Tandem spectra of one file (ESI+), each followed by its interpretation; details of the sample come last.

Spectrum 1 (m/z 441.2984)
55.054, 96 [C4H7+]
57.070, 57 [C4H9+]
67.054, 128 [C5H7+]
69.070, 149 [C5H9+]
81.070, 316 [C6H9+]
93.070, 156 [C7H9+]
95.085, 378 [C7H11+]
97.101, 64 [C7H13+]
98.984, 298
105.070, 117 [C8H9+]
107.085, 197 [C8H11+]
109.101, 155 [C8H13+]
117.033, 122 [C8H5O+]
119.085, 160 [C9H11+]
121.101, 156 [C9H13+]
123.080, 142 [C8H11O+]
123.117, 125 [C9H15+]
131.086, 90 [C10H11+]
133.101, 128 [C10H13+]
135.081, 72 [C9H11O+]
145.028, 373 [C9H5O2+]
149.096, 113 [C10H13O+]
151.075, 999 [C9H11O2+]
155.010, 236
161.133, 69 [C12H17+]
165.090, 61 [C10H13O2+]
175.075, 95 [C11H11O2+]
177.054, 666 [C10H9O3+]
177.090, 87 [C11H13O2+]
189.091, 91 [C12H13O2+]
191.106, 305 [C12H15O2+]
203.106, 74 [C13H15O2+]
265.154, 223
353.299, 58
423.281, 69
441.299, 361 [C28H41O4+ (precursor)]
ID: Best ion formula, uncertain: C28H41O4+. This spectrum alone may not be enough to confirm it. Confidence 0.65. Eluted at 8.0 min.

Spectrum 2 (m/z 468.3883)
53.067, 49
53.075, 50
89.060, 999
90.920, 69
124.106, 54
133.086, 336
177.112, 138
214.202, 64
283.174, 759 [C12H27O7+]
420.827, 66
427.280, 70
ID: Likely formula C24H50O7 ([M+NH4]+, ion C24H54NO7+). Confidence 0.87. Eluted at 7.9 min.
Ranked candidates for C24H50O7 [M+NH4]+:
Hexaethylene glycol monododecyl ether, CCCCCCCCCCCCOCCOCCOCCOCCOCCOCCO (0.15)
CCCCCCCCCCC(C)OCCOCCOCCOCCOCCOCCO (in silico) (0.05)
CCCCCCCC(CCCC)OCCOCCOCCOCCOCCOCCO (0.04)
not listed (0.76)

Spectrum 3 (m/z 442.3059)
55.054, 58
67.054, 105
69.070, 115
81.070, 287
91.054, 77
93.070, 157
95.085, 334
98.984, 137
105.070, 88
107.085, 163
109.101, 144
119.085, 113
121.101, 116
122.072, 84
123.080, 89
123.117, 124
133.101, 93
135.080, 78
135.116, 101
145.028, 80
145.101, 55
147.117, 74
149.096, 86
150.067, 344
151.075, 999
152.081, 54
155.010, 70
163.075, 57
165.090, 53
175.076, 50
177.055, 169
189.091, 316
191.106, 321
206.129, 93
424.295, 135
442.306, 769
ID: Losses from the precursor: H2O to 424.295. Candidate ion formulas, none certain: C26H40N3O3+ (score 0.88, explains 96%). If right, neutral C26H39N3O3, [M+H]+. If C26H40N3O3+: fragment formulas: 424.295 C26H38N3O2+, 206.129 C11H16N3O+, 191.106 C12H15O2+, 189.091 C12H13O2+, 177.055 C10H9O3+, 175.076 C11H11O2+, 165.090 C10H13O2+, 163.075 C10H11O2+, 151.075 C9H11O2+, 149.096 C10H13O+, 147.117 C11H15+, 145.101 C11H13+, 145.028 C9H5O2+, 135.116 C10H15+, 135.080 C9H11O+, 133.101 C10H13+, 123.117 C9H15+, 123.080 C8H11O+, 121.101 C9H13+, 119.085 C9H11+, 109.101 C8H13+, 107.085 C8H11+, 105.070 C8H9+, 95.085 C7H11+, 93.070 C7H9+, 91.054 C7H7+, 81.070 C6H9+, 69.070 C5H9+, 67.054 C5H7+, 55.054 C4H7+. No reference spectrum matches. Eluted at 8.0 min.

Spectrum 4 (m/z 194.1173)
58.065, 286 [C3H8N+]
82.959, 33
83.012, 31
95.084, 37
107.049, 156 [C7H7O+]
124.939, 36
135.044, 999 [C8H7O2+]
149.059, 97 [C9H9O2+]
153.955, 36
194.117, 920 [C11H16NO2+ (precursor)]
ID: [M]+ of C11H16NO2; best candidate, uncertain: (4-carboxyphenyl)methyl-trimethylazanium, C[N+](C)(C)Cc1ccc(C(=O)O)cc1. Confidence 0.57. Eluted at 8.1 min.
Ranked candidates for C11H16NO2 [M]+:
(4-carboxyphenyl)methyl-trimethylazanium, C[N+](C)(C)Cc1ccc(C(=O)O)cc1 (0.57)
(3-carboxyphenyl)methyl-trimethylazanium, C[N+](C)(C)Cc1cccc(C(=O)O)c1 (0.06)
not listed (0.37)

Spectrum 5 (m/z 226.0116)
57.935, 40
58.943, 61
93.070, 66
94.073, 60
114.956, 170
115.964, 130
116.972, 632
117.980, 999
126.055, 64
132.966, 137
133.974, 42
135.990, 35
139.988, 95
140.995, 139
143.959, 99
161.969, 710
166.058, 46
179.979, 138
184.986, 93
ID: Reads as inorganic or metal-containing ion. Confidence 0.80. Eluted at 7.8 min.

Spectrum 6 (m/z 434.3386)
57.070, 55 [C4H9+]
63.893, 42
67.054, 54 [C5H7+]
69.070, 86 [C5H9+]
71.085, 54 [C5H11+]
81.070, 127 [C6H9+]
83.086, 47 [C6H11+]
95.085, 126 [C7H11+]
109.064, 51 [C7H9O+]
121.065, 61 [C8H9O+]
121.101, 55 [C9H13+]
123.117, 85 [C9H15+]
136.052, 211
137.059, 688
138.067, 194
150.067, 100
175.075, 50
177.091, 506
191.107, 50
196.064, 61
398.319, 247
416.327, 999 [C23H47NO3P+]
434.340, 112 [C23H49NO4P+ (precursor)]
ID: Best ion formula, uncertain: C23H49NO4P+. A better scan would help confirm this. Confidence 0.86. Eluted at 7.8 min.
Ranked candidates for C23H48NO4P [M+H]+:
oleylphosphocholine, CCCCCCCCC=CCCCCCCCCOP(=O)([O-])OCC[N+](C)(C)C (0.30)
not listed (0.70)

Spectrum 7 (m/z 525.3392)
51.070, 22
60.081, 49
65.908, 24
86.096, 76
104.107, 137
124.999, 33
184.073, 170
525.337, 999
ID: By mass alone: 104.107 C5H14NO+, 86.096 C5H12N+, 60.081 C3H10N+. No confident formula. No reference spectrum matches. Eluted at 8.1 min.

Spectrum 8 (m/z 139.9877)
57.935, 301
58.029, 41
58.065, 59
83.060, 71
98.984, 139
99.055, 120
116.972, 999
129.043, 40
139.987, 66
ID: Reads as inorganic or metal-containing ion. A better scan would help confirm this. Confidence 0.78. Eluted at 8.1 min.

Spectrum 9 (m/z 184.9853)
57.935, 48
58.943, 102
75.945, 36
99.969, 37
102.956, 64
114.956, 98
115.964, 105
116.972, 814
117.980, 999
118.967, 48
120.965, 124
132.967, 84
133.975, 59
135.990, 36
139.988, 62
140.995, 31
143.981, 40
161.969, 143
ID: Reads as inorganic or metal-containing ion. Confidence 0.80. Eluted at 7.9 min.

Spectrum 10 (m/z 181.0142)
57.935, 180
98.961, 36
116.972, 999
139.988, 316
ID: Reads as inorganic or metal-containing ion. Confidence 0.80. Eluted at 8.1 min.

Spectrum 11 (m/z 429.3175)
54.918, 13
81.070, 14 [C6H9+]
99.939, 17
115.036, 150 [C3H8NaO3+]
121.102, 16 [C9H13+]
149.096, 110 [C10H13O+]
206.185, 17
276.803, 15
429.317, 999 [C22H46NaO6+ (precursor)]
ID: Likely formula C22H46O6 ([M+Na]+, ion C22H46NaO6+). Confidence 0.72. Eluted at 7.8 min.

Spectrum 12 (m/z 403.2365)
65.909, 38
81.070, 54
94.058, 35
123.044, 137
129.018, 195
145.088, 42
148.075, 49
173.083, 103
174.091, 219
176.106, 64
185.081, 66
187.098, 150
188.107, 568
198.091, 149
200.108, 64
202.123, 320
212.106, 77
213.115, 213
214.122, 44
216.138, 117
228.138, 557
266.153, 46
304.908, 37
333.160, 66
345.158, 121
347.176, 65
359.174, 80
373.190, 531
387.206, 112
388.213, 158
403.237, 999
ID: Possibly a dimer of the ion at 202.123. Candidate ion formulas, none certain: C26H31N2O2+ (score 0.61, explains 84%); C18H35N4O4S+ (score 0.08, explains 94%). If C26H31N2O2+: assigned ions: 387.206 C25H27N2O2+, 373.190 C24H25N2O2+, 359.174 C23H23N2O2+, 347.176 C22H23N2O2+, 333.160 C21H21N2O2+, 266.153 C18H20NO+, 228.138 C15H18NO+, 216.138 C14H18NO+, 214.122 C14H16NO+, 202.123 C13H16NO+, 198.091 C13H12NO+, 188.107 C12H14NO+, 176.106 C11H14NO+, 174.091 C11H12NO+, 148.075 C9H10NO+, 123.044 C7H7O2+, 81.070 C6H9+. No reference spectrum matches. Eluted at 7.9 min.

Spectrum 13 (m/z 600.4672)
56.083, 54
84.081, 91
87.044, 63 [C4H7O2+]
89.059, 999 [C4H9O2+]
91.062, 129
133.086, 343 [C6H13O3+]
177.112, 150 [C8H17O4+]
243.977, 65
341.246, 60
415.253, 332 [C18H39O10+]
585.403, 79
ID: [M+NH4]+ of C30H62O10; probably Polidocanol, CCCCCCCCCCCCOCCOCCOCCOCCOCCOCCOCCOCCOCCO or a near isomer. Confidence 0.82. Eluted at 7.9 min.
Ranked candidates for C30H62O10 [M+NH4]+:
Polidocanol, CCCCCCCCCCCCOCCOCCOCCOCCOCCOCCOCCOCCOCCO (0.82)
not listed (0.18)

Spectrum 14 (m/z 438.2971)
55.054, 88 [C4H7+]
57.070, 121 [C4H9+]
71.085, 68 [C5H11+]
83.085, 68 [C6H11+]
84.080, 134 [C5H10N+]
89.060, 999
98.984, 77 [H4O4P+]
133.086, 477
140.880, 58
177.111, 83
239.148, 821
266.284, 478 [C18H36N+]
284.295, 191 [C18H38NO+]
374.191, 105
420.285, 160 [C21H43NO5P+]
438.294, 266 [C21H45NO6P+ (precursor)]
ID: Tentatively the lipid LPE O-16:1 (C21H44NO6P, [M+H]+). Confidence 0.53. Eluted at 8.2 min.

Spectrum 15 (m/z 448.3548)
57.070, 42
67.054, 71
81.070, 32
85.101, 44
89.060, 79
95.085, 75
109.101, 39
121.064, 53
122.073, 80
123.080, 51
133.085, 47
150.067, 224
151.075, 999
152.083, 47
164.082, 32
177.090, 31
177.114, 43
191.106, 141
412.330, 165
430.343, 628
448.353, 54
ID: Losses from the precursor: H2O to 430.343. By mass alone: 123.080 C8H11O+, 121.064 C8H9O+, 95.085 C7H11+, 89.060 C4H9O2+, 67.054 C5H7+. Candidate ion formulas, none certain: C24H51NO4P+ (score 0.14, explains 88%). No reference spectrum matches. Eluted at 8.1 min.

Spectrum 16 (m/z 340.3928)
57.070, 182 [C4H9+]
71.085, 116 [C5H11+]
81.070, 34
91.062, 55
167.122, 34
192.110, 28
268.887, 28
330.000, 32
340.393, 999 [C23H50N+ (precursor)]
ID: Best ion formula, uncertain: C23H50N+. Confidence 0.76. Eluted at 7.8 min.

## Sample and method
Source: Mus musculus
Instrument: Q Exactive
Extract: 70% methanol
Material: feces
Genotype: heterozygous Baat knockout
Study: BAAT knockout mouse metabolome
Keywords: Mouse, bile acid, BAAT
MassIVE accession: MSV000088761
